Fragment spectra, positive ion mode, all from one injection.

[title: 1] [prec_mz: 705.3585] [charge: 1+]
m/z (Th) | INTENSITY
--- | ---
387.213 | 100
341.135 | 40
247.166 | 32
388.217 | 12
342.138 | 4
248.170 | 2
Ranked ion formulas (unconfirmed): C39H54NaO10+, score 0.27. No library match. Retention time: 3.9 min.

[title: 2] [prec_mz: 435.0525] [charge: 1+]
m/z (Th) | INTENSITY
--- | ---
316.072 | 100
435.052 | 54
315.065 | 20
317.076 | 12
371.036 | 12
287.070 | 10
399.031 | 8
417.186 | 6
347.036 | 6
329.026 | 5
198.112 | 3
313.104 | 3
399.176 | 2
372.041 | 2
Ion formula probably C23H15O7S+. Another ion of the same compound would help confirm this. Estimated probability 0.76. Retention time: 3.9 min.
Peak formulas, by exact mass: 435.052: C23H15O7S+ (precursor); 347.036: C20H11O4S+; 316.072: C20H12O4+•; 315.065: C20H11O4+; 287.070: C19H11O3+

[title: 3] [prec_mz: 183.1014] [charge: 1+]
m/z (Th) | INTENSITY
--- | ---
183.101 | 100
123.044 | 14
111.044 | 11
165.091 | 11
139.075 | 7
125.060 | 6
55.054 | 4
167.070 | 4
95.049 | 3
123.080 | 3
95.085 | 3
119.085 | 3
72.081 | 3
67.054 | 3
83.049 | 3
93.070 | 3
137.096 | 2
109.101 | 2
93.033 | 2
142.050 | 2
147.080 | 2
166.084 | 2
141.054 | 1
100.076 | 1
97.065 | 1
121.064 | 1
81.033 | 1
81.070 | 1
Ion C10H15O3+, likely [M+H]+ of C10H14O3; structure open. Estimated probability 0.85. Retention time: 3.9 min.
Peak formulas, by exact mass: 183.101: C10H15O3+ (precursor); 167.070: C9H11O3+; 165.091: C10H13O2+; 147.080: C10H11O+; 141.054: C7H9O3+; 139.075: C8H11O2+; 137.096: C9H13O+; 125.060: C7H9O2+; 123.080: C8H11O+; 123.044: C7H7O2+; 121.064: C8H9O+; 119.085: C9H11+; 111.044: C6H7O2+; 109.101: C8H13+; 97.065: C6H9O+; 95.085: C7H11+; 95.049: C6H7O+; 93.070: C7H9+; 93.033: C6H5O+; 83.049: C5H7O+; 81.070: C6H9+; 81.033: C5H5O+; 67.054: C5H7+; 55.054: C4H7+

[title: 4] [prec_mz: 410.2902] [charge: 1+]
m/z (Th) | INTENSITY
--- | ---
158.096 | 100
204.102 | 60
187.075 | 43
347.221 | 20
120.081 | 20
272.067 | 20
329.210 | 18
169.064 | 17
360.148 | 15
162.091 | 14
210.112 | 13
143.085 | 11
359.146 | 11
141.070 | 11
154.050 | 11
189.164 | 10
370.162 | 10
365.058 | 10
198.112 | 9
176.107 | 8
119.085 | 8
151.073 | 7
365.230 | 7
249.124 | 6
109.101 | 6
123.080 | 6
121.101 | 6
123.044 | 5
Ion formula probably C23H40NO5+. Estimated probability 0.77. Retention time: 3.9 min.
Peak formulas, by exact mass: 347.221: C21H31O4+; 329.210: C21H29O3+; 210.112: C11H16NO3+; 204.102: C12H14NO2+; 198.112: C10H16NO3+; 189.164: C14H21+; 187.075: C12H11O2+; 176.107: C11H14NO+; 169.064: C12H9O+; 162.091: C10H12NO+; 158.096: C11H12N+; 154.050: C7H8NO3+; 143.085: C11H11+; 141.070: C11H9+; 123.080: C8H11O+; 123.044: C7H7O2+; 121.101: C9H13+; 119.085: C9H11+; 109.101: C8H13+

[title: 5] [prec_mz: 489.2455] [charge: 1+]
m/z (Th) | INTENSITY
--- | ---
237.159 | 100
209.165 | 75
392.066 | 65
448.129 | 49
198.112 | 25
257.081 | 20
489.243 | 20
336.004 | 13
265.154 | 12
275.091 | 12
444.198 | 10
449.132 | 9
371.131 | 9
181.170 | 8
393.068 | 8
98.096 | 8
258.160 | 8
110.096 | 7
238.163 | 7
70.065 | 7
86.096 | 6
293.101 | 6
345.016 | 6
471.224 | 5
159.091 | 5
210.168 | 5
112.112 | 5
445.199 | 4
Fragments with one fitting formula: 159.091 C10H11N2+, 110.096 C7H12N+, 98.096 C6H12N+, 86.096 C5H12N+, 70.065 C4H8N+. Formula: undetermined. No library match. Retention time: 3.9 min.

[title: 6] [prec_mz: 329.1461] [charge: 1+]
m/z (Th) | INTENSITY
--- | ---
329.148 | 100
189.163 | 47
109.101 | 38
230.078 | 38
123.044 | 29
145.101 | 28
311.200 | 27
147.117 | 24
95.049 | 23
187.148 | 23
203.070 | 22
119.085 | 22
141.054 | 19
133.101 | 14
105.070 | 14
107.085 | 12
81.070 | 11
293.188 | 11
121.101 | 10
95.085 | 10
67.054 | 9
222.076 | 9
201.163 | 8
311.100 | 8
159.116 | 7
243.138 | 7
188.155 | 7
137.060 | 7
[M+Na]+ of C16H22N2O4; probably acetyl-phenylalanylvaline, CC(=O)NC(Cc1ccccc1)C(=O)NC(C(=O)O)C(C)C or a near isomer. Class: Carboxylic acids and derivatives. A better scan would help confirm this. Estimated probability 0.71. Retention time: 3.9 min.
Ranked candidates for C16H22N2O4 [M+Na]+: 0.25 acetyl-phenylalanylvaline, CC(=O)NC(Cc1ccccc1)C(=O)NC(C(=O)O)C(C)C; 0.75 none of these
Peak formulas, by exact mass: 329.148: C16H22N2NaO4+ (precursor); 243.138: C16H19O2+; 230.078: C11H13NNaO3+; 222.076: C11H12NO4+; 203.070: C12H11O3+; 201.163: C15H21+; 189.163: C14H21+; 188.155: C14H20+•; 187.148: C14H19+; 159.116: C12H15+; 147.117: C11H15+; 145.101: C11H13+; 141.054: C7H9O3+; 137.060: C8H9O2+; 133.101: C10H13+; 123.044: C7H7O2+; 121.101: C9H13+; 119.085: C9H11+; 109.101: C8H13+; 107.085: C8H11+; 105.070: C8H9+; 95.085: C7H11+; 95.049: C6H7O+; 81.070: C6H9+; 67.054: C5H7+

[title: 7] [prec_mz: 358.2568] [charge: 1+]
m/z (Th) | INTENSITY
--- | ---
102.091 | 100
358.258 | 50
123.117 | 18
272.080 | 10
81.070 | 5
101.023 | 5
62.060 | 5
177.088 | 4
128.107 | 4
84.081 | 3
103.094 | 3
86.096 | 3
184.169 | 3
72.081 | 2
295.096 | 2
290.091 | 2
Ion formula probably C19H36NO5+. Estimated probability 0.61. Retention time: 3.9 min.
Ranked candidates for C19H35NO5 [M+H]+: 0.12 CCCCOC(=O)CCC(=O)OC1CC(C)(C)N(CCO)C(C)(C)C1 (in silico); 0.88 none of these
Peak formulas, by exact mass: 358.258: C19H36NO5+ (precursor); 128.107: C7H14NO+; 123.117: C9H15+; 102.091: C5H12NO+; 101.023: C4H5O3+; 81.070: C6H9+; 62.060: C2H8NO+

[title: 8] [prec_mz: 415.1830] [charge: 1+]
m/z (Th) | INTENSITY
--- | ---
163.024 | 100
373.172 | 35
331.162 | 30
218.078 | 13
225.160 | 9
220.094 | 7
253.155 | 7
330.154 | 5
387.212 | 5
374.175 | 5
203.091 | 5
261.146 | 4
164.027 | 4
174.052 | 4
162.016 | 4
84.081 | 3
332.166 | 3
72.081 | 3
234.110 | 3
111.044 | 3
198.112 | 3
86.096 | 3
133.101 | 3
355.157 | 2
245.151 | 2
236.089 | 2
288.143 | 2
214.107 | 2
Ion formula probably C20H28N2NaO6+. Another ion of the same compound would help confirm this. Estimated probability 0.63. Retention time: 3.9 min.
Peak formulas, by exact mass: 373.172: C18H26N2NaO5+; 331.162: C16H24N2NaO4+; 261.146: C14H22NaO3+; 253.155: C13H21N2O3+; 225.160: C12H21N2O2+; 220.094: C10H15NNaO3+; 218.078: C10H13NNaO3+; 203.091: C9H15O5+; 174.052: C8H9NNaO2+; 163.024: C5H7O6+

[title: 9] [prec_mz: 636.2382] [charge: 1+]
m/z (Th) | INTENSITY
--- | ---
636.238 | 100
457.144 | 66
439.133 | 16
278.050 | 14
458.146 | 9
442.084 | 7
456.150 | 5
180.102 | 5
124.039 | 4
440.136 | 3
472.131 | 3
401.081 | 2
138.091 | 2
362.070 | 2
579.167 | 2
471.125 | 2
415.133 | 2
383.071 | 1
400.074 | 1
Fragments with one fitting formula: 124.039 C6H6NO2+. Ranked ion formulas (unconfirmed): C29H38N3O13+, score 0.21. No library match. Retention time: 3.9 min.

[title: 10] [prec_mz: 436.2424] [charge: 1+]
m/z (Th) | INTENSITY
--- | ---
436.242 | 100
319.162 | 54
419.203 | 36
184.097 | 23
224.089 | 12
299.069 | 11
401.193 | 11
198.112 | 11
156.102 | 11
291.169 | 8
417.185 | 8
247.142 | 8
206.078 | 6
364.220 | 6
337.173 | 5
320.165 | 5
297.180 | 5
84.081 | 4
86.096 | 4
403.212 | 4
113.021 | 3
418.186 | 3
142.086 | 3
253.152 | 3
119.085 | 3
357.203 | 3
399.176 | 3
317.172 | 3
Ion C20H35N3NaO6+, likely [M+Na]+ of C20H35N3O6; structure open. Estimated probability 0.77. Retention time: 3.9 min.
Peak formulas, by exact mass: 436.242: C20H35N3NaO6+ (precursor); 364.220: C17H31N3NaO4+; 337.173: C15H26N2NaO5+; 319.162: C15H24N2NaO4+; 317.172: C17H26NaO4+; 297.180: C15H25N2O4+; 291.169: C16H23N2O3+; 253.152: C11H22N2NaO3+; 247.142: C12H20N2NaO2+; 224.089: C9H15NNaO4+; 206.078: C9H13NNaO3+; 198.112: C10H16NO3+; 184.097: C9H14NO3+; 156.102: C8H14NO2+; 142.086: C7H12NO2+; 119.085: C9H11+; 113.021: C3H6NaO3+; 86.096: C5H12N+; 84.081: C5H10N+

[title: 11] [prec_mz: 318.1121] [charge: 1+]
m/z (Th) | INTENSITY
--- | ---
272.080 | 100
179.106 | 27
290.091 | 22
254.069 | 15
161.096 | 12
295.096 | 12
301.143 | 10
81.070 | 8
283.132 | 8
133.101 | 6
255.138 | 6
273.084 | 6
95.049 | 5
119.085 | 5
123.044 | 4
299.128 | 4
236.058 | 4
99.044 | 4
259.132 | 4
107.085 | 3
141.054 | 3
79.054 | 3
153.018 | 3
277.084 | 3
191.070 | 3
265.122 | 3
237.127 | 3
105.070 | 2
Fragments with one fitting formula: 133.101 C10H13+, 81.070 C6H9+. Formula: undetermined. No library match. Retention time: 4.0 min.

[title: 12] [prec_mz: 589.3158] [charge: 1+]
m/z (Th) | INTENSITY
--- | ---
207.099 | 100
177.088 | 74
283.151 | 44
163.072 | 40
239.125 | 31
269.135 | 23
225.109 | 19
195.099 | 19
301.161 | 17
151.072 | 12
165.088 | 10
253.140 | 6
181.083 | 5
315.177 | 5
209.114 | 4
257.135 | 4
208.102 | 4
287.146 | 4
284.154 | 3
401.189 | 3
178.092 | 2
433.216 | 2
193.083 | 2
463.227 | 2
Ranked ion formulas (unconfirmed): C31H50NaO7S+, score 0.13. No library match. Retention time: 4.0 min.

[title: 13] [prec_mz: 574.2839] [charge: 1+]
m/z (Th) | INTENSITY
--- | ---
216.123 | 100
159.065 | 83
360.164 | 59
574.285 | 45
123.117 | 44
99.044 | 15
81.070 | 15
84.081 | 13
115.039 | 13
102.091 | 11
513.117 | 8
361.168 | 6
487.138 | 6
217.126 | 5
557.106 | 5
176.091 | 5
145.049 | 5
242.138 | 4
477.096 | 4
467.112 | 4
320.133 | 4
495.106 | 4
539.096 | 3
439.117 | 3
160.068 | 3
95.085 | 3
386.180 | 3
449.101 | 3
Ion formula probably C27H44NO12+. Estimated probability 0.78. Retention time: 4.0 min.
Peak formulas, by exact mass: 574.285: C27H44NO12+ (precursor); 360.164: C16H26NO8+; 242.138: C12H20NO4+; 216.123: C10H18NO4+; 176.091: C7H14NO4+; 159.065: C7H11O4+; 145.049: C6H9O4+; 123.117: C9H15+; 115.039: C5H7O3+; 102.091: C5H12NO+; 99.044: C5H7O2+; 84.081: C5H10N+; 81.070: C6H9+

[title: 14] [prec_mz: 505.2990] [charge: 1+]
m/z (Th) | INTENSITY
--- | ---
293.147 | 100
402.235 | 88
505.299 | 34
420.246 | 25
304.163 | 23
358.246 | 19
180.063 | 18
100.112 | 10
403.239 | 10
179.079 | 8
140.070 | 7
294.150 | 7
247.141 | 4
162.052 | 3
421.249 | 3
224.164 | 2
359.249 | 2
Ion C24H42N4NaO6+, likely [M+Na]+ of C24H42N4O6; structure open. Estimated probability 0.84. Retention time: 4.0 min.
Ranked candidates for C24H42N4O6 [M+Na]+: 0.13 CCC(C)C(NC(=O)C1CCCN1C(C)=O)C(=O)N(C)C(C(=O)N(C)C(C)C(=O)O)C(C)CC (in silico); 0.87 none of these
Peak formulas, by exact mass: 505.299: C24H42N4NaO6+ (precursor); 420.246: C20H35N3NaO5+; 402.235: C20H33N3NaO4+; 358.246: C19H33N3NaO2+; 304.163: C14H23N3NaO3+; 293.147: C13H22N2NaO4+; 180.063: C7H11NNaO3+; 179.079: C7H12N2NaO2+; 140.070: C7H10NO2+; 100.112: C6H14N+

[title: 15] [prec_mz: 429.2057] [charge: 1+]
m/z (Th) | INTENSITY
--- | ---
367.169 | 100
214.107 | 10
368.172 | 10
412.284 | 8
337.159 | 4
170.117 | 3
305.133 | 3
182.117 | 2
Ion C15H30N6NaO7+, likely [M+Na]+ of C15H30N6O7; structure open. Another ion of the same compound would help confirm this. Estimated probability 0.70. Retention time: 4.0 min.
Peak formulas, by exact mass: 367.169: C13H24N6NaO5+; 214.107: C10H16NO4+

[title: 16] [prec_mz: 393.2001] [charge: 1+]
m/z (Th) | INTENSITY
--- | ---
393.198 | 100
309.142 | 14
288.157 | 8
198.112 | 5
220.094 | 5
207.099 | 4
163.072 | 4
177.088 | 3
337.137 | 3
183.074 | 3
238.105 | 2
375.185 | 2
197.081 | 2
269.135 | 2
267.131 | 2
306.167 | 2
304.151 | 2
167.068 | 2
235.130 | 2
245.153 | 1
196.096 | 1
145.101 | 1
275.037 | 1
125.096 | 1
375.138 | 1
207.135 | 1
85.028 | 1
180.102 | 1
Ion formula probably C18H30N2NaO6+. A better scan would help confirm this. Estimated probability 0.66. Retention time: 4.0 min.
Ranked candidates for C18H30N2O6 [M+Na]+: 0.05 CC(C)OCCOCc1ccc(OCC(O)CN(N=O)C(C)C)cc1O (in silico); 0.03 CC(C)OCCOCc1ccc(OCC(O)CN(N=O)C(C)C)c(O)c1 (in silico); 0.03 CC(CO)OCCOCc1ccc(OCC(O)CN(N=O)C(C)C)cc1 (in silico); 0.89 none of these
Peak formulas, by exact mass: 393.198: C18H30N2NaO6+ (precursor); 337.137: C14H22N2NaO6+; 309.142: C13H22N2NaO5+; 306.167: C15H25NNaO4+; 304.151: C15H23NNaO4+; 288.157: C15H23NNaO3+; 269.135: C12H22NaO5+; 267.131: C11H20N2NaO4+; 245.153: C16H21O2+; 238.105: C10H17NNaO4+; 235.130: C12H20NaO3+; 220.094: C10H15NNaO3+; 207.135: C11H20NaO2+; 207.099: C10H16NaO3+; 198.112: C10H16NO3+; 197.081: C10H13O4+; 196.096: C10H14NO3+; 183.074: C6H12N2NaO3+; 180.102: C10H14NO2+; 177.088: C9H14NaO2+; 167.068: C7H12NaO3+; 163.072: C8H12NaO2+; 145.101: C11H13+; 125.096: C8H13O+; 85.028: C4H5O2+

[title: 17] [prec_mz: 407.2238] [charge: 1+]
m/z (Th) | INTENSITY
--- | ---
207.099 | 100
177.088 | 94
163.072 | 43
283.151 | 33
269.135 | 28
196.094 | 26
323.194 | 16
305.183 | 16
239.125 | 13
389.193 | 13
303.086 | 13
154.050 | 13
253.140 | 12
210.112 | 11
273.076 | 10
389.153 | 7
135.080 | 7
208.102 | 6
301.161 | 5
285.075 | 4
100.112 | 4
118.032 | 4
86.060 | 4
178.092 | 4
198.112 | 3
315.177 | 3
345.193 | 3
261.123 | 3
Ion C15H31N6O7+, likely [M+H]+ of C15H30N6O7; structure open. Estimated probability 0.72. Retention time: 4.0 min.
Ranked candidates for C15H30N6O7 [M+H]+: 0.49 COCOCN(COC)c1nc(N(CO)COC)nc(N(COC)COC)n1; 0.51 none of these
Peak formulas, by exact mass: 301.161: C11H21N6O4+; 210.112: C11H16NO3+; 207.099: C8H11N6O+; 177.088: C7H9N6+; 163.072: C6H7N6+; 154.050: C7H8NO3+; 135.080: C9H11O+; 100.112: C6H14N+

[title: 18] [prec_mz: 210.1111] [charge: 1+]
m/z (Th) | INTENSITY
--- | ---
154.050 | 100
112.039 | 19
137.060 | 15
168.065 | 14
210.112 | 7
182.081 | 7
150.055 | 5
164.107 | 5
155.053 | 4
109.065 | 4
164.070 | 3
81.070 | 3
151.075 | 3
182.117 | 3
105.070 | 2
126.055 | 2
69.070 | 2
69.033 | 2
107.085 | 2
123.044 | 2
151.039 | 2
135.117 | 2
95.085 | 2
Ion C11H16NO3+, likely [M+H]+ of C11H15NO3; structure open. Estimated probability 0.90. Retention time: 4.0 min.
Peak formulas, by exact mass: 210.112: C11H16NO3+ (precursor); 182.081: C9H12NO3+; 168.065: C8H10NO3+; 164.107: C10H14NO+; 154.050: C7H8NO3+; 150.055: C8H8NO2+; 137.060: C8H9O2+; 112.039: C5H6NO2+

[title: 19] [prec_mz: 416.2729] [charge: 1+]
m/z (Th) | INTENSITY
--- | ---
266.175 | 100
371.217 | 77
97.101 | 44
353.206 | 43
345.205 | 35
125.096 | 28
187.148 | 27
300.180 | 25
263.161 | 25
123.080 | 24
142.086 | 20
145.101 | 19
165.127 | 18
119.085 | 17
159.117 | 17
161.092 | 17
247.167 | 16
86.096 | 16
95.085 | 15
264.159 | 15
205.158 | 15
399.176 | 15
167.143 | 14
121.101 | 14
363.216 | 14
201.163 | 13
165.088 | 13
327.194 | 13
Fragments with one fitting formula: 167.143 C11H19O+, 165.127 C11H17O+, 161.092 C6H13N2O3+, 159.117 C12H15+, 145.101 C11H13+, 142.086 C7H12NO2+, 125.096 C8H13O+, 123.080 C8H11O+, 121.101 C9H13+, 119.085 C9H11+, 97.101 C7H13+, 95.085 C7H11+, 86.096 C5H12N+. Commonly read as 86.096 (leucine or isoleucine immonium), though other structures fit. Formula: undetermined. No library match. Retention time: 4.0 min.

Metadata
Acquired on: Q Exactive
Preparation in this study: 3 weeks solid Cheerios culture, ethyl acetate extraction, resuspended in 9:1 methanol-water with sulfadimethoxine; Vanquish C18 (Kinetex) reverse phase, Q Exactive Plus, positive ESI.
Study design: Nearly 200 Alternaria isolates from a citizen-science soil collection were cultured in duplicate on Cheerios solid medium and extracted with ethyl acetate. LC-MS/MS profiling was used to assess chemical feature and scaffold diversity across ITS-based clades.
Run type: pooled QC
Method: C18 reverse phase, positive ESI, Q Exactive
Study: Chemical and Genetic Fungal Diversity
Tags: LCMS, ALTERNARIA
